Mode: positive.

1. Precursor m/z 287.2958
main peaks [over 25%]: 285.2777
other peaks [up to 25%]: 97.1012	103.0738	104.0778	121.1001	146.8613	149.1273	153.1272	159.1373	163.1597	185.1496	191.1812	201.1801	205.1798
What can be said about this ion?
Ion formula probably C18H39O2+. RT 1.0 min.

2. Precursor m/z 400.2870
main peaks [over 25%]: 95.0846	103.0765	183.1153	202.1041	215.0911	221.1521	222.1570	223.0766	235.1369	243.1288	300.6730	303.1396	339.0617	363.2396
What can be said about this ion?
Ion formula probably C18H42NO8+. This scan alone may not settle the call. RT 3.8 min.

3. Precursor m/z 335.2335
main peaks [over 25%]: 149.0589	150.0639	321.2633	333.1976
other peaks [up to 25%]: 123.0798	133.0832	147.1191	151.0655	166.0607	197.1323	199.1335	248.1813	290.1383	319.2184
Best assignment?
Ion formula probably C19H31N2O3+. RT 5.5 min.

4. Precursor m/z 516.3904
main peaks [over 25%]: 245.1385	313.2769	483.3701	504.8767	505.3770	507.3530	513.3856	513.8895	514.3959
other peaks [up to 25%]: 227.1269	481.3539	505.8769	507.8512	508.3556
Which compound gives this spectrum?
Ion formula probably C26H55NNaO7+. Another ion of the same compound would help confirm this. Some main peaks are unassigned, so the spectrum may be mixed. RT 7.7 min.

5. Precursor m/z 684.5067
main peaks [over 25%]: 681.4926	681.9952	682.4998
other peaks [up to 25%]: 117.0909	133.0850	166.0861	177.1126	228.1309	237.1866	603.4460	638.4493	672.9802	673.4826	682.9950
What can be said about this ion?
Ion formula probably C38H70NO9+. Another ion of the same compound would help confirm this. Some main peaks are unassigned, so the spectrum may be mixed. RT 8.2 min.

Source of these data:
Organism: Homo sapiens
MS platform: maXis
This injection: material: skin swab
Study: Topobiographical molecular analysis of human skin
